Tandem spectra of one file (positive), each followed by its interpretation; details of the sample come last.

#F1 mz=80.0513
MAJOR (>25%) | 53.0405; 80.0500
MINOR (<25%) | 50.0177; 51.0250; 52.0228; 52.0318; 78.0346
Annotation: The ion is C5H6N+. RT = 370 s

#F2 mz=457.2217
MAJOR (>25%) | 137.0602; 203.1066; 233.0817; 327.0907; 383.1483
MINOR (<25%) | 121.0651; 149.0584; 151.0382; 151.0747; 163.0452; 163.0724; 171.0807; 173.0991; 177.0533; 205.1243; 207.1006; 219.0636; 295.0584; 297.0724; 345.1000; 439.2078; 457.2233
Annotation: Candidate ion formulas, none certain: C25H30N4NaO3+ 0.08. RT = 371 s

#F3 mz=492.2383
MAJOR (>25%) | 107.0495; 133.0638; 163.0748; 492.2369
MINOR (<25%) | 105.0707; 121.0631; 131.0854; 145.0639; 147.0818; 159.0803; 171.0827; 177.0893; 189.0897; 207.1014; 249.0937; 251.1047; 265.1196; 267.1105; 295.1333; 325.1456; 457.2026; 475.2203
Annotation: Fragment formulas: 163.0748 C10H11O2+, 145.0639 C10H9O+, 133.0638 C9H9O+, 107.0495 C7H7O+. C29H34NO6+; most likely C29H30O6 as [M+NH4]+. No structure assigned. Confidence 0.94. RT = 371 s.
Ranked candidates for C29H30O6 [M+NH4]+: c1ccc(OCC2CO2)c(Cc2cccc(Cc3ccccc3OCC3CO3)c2OCC2CO2)c1 (0.09) | CC(c1ccc(OCC2CO2)cc1)(c1ccc(OCC2CO2)cc1)c1ccc(OCC2CO2)cc1 (0.06) | c1cc(OCC2CO2)ccc1Cc1ccc(Cc2ccc(OCC3CO3)cc2)c(OCC2CO2)c1 (0.04) | other (0.81)

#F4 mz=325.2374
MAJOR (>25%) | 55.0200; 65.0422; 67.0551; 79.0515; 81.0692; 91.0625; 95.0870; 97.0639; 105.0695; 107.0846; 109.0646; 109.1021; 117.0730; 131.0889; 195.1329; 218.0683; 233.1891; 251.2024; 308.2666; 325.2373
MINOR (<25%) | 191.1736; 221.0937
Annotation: Fragments: 251.2024 C16H27O2+, 95.0870 C7H11+. C19H33O4+; most likely C19H32O4 as [M+H]+. No structure assigned. Confidence 0.76. RT = 371 s

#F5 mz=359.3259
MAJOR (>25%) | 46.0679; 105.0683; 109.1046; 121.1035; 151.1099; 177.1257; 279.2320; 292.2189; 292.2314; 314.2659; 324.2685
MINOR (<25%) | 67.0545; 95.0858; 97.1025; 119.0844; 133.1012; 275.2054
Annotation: Low-mass fragments fit 97.1025 C7H13+, 95.0858 C7H11+, 67.0545 C5H7+. RT = 371 s

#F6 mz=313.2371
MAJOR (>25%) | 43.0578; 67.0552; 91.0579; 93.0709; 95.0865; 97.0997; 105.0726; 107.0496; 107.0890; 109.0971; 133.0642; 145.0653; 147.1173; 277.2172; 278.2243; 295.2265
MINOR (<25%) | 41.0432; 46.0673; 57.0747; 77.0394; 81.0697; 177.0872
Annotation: C18H33O4+; most likely C18H32O4 as [M+H]+. No structure assigned. Likely class: Fatty Acyls. Confidence 0.79. RT = 372 s

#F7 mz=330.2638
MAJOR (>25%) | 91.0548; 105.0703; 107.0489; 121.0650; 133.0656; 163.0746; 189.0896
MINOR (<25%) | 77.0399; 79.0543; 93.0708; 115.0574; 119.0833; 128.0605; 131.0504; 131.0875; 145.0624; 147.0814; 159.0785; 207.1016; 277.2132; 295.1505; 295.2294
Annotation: Best ion formula, uncertain: C18H36NO4+. Confidence 0.77. RT = 372 s

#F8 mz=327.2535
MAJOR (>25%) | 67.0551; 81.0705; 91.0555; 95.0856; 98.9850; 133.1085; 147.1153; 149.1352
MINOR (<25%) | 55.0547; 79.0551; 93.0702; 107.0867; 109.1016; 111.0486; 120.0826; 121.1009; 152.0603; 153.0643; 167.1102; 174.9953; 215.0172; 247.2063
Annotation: Low-mass fragments fit 109.1016 C8H13+, 107.0867 C8H11+, 81.0705 C6H9+, 79.0551 C6H7+, 67.0551 C5H7+, 55.0547 C4H7+. RT = 373 s

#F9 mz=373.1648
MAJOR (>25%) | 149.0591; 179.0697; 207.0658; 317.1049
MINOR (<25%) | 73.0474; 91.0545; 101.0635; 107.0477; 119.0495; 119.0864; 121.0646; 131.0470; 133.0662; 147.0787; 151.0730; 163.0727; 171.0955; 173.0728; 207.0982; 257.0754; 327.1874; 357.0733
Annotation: Main product ions: 207.0658 C11H11O4+, 179.0697 C10H11O3+. C21H25O6+; most likely C21H24O6 as [M+H]+. No structure assigned. Confidence 0.76. RT = 373 s.
Ranked candidates for C21H24O6 [M+H]+: Licoriphenone, COc1cc(O)c(CC(=O)c2ccc(O)cc2O)c(OC)c1CC=C(C)C (0.16) | other (0.84)

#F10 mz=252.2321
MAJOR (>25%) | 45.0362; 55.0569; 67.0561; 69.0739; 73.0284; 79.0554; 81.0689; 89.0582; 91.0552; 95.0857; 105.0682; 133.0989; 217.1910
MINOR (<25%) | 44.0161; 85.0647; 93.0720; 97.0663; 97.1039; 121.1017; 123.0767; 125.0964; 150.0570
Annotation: The ion is C16H30NO+. Another ion of the same compound would help confirm this. Some main peaks are unassigned, so the spectrum may be mixed. RT = 374 s

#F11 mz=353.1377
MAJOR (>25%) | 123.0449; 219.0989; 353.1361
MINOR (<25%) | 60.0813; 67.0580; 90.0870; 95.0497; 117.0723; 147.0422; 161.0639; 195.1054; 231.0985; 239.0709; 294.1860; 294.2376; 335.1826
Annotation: C19H22NaO5+; most likely C19H22O5 as [M+Na]+. No structure assigned. Another ion of the same compound would help confirm this. Confidence 0.82. RT = 374 s

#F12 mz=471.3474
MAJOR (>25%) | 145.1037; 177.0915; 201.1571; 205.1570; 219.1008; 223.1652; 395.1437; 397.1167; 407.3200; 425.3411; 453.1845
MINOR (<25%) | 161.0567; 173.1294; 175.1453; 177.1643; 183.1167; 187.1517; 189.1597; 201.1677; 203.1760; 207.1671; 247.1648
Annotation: The ion is C30H47O4+. Some main peaks are unassigned, so the spectrum may be mixed. RT = 374 s

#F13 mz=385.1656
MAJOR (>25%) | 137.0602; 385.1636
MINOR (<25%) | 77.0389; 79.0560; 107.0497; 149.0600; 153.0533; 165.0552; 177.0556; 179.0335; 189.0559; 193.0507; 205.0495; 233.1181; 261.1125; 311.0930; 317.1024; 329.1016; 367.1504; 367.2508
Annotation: Fragment formulas: 329.1016 C18H17O6+, 317.1024 C17H17O6+, 193.0507 C10H9O4+, 177.0556 C10H9O3+, 137.0602 C8H9O2+, 107.0497 C7H7O+. Tentatively COc1ccc(C2COc3cc(OC)c(CC=C(C)C)c(O)c3C2=O)c(O)c1 or a related isomer (C22H24O6, [M+H]+). Confidence 0.51. RT = 375 s

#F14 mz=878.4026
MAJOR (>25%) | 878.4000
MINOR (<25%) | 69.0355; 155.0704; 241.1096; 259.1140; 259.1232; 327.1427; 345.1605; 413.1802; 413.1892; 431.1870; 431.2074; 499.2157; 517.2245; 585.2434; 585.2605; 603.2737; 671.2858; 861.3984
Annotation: Fragment formulas: 517.2245 C24H37O12+, 499.2157 C24H35O11+, 431.1870 C27H27O5+, 413.1802 C20H29O9+, 327.1427 C16H23O7+, 155.0704 C8H11O3+. Best ion formula, uncertain: C40H64NO20+. Confidence 0.80. RT = 376 s

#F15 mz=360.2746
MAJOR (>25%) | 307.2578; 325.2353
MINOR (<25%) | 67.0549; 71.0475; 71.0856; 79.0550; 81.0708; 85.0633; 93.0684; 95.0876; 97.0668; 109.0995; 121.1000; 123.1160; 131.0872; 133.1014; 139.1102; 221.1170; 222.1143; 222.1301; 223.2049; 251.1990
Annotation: Best ion formula, uncertain: C19H38NO5+. Confidence 0.84. RT = 377 s

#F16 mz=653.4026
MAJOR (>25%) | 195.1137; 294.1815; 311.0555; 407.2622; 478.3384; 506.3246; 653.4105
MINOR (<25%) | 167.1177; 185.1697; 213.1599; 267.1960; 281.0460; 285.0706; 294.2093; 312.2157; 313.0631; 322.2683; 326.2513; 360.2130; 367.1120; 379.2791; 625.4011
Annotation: Best ion formula, uncertain: C35H53N6O6+. Confidence 0.60. RT = 377 s.
Ranked candidates for C35H52N6O6 [M+H]+: CC(C)CC(N)C(=O)NC(C(=O)NC(Cc1ccccc1)C(=O)NC(Cc1ccccc1)C(=O)NC(CCCCN)C(=O)O)C(C)C (0.05) | CC=C1NC(=O)C2CCCN2C(=O)C(Cc2ccccc2)NC(=O)C(C(C)C)NC(=O)C(C(C)CC)NC(=O)C(CC(C)C)NC1=O (in silico) (0.04) | CC(C)CC(NC(=O)C(N)C(C)C)C(=O)NC(Cc1ccccc1)C(=O)NC(CCCCN)C(=O)NC(Cc1ccccc1)C(=O)O (0.03) | CC=C1NC(=O)C2CCCN2C(=O)C(Cc2ccccc2)NC(=O)C(CC)N(C)C(=O)C(CC(C)C)NC(=O)C(CC(C)C)NC1=O (in silico) (0.03) | other (0.85)

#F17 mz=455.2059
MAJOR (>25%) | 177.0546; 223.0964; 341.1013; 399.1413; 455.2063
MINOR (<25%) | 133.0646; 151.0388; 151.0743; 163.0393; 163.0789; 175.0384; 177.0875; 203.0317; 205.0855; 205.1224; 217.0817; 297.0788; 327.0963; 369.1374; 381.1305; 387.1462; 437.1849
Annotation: Main product ions: 399.1413 C22H23O7+, 341.1013 C19H17O6+, 223.0964 C12H15O4+, 205.0855 C12H13O3+, 177.0546 C10H9O3+, 151.0388 C8H7O3+. C26H31O7+; most likely C26H30O7 as [M+H]+. No structure assigned. Confidence 0.84. RT = 377 s

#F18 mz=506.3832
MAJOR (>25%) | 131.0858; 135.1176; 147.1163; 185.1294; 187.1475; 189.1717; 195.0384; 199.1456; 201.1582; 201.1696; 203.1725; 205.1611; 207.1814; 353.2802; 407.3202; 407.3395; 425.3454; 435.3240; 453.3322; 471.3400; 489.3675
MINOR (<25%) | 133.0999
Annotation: Fragments: 425.3454 C29H45O2+, 205.1611 C14H21O+. The ion is C30H52NO5+. Confidence 0.99. RT = 378 s

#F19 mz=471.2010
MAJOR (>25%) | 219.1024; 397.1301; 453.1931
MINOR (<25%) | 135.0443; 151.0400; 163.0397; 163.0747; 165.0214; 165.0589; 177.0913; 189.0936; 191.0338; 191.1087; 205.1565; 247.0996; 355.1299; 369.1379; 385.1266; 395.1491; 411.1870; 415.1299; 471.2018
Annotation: C26H31O8+; most likely C26H30O8 as [M+H]+. No structure assigned. Confidence 0.85. RT = 379 s

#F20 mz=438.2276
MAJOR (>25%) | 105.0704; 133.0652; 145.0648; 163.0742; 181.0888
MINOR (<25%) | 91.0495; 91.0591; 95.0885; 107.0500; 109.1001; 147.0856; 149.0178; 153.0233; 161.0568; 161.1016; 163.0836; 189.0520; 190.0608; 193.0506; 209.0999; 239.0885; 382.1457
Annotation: Main product ions: 145.0648 C10H9O+, 133.0652 C9H9O+. Best ion formula, uncertain: C26H32NO5+. Confidence 0.85. RT = 380 s

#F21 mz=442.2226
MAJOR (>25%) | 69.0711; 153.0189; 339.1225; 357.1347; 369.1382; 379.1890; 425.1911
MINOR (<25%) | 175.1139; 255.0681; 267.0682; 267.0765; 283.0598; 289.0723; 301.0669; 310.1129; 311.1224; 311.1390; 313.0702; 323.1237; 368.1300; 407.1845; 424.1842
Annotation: C25H32NO6+; most likely C25H28O6 as [M+NH4]+. No structure assigned. Likely class: Flavonoids. Confidence 0.94. RT = 380 s.
Ranked candidates for C25H28O6 [M+NH4]+: Sigmoidin A, CC(C)=CCc1cc(C2CC(=O)c3c(O)cc(O)cc3O2)c(CC=C(C)C)c(O)c1O (0.19) | Cathayanon H, CC(C)=CCc1cc(C2Oc3cc(O)cc(O)c3C(=O)C2O)cc(CC=C(C)C)c1O (0.08) | other (0.73)

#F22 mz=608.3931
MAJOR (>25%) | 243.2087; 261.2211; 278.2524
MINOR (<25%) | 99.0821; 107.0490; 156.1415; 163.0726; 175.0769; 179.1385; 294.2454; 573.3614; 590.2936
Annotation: Precursor loses H2O + NH3 to 573.3614. Low-mass fragments fit 99.0821 C6H11O+. RT = 383 s

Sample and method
Source given for the study: unidentified soil organisms
Instrument: TripleTOF 5600
Material: soil
Method: positive mode, TripleTOF 5600
Project: Nitrogen deposition soil samples
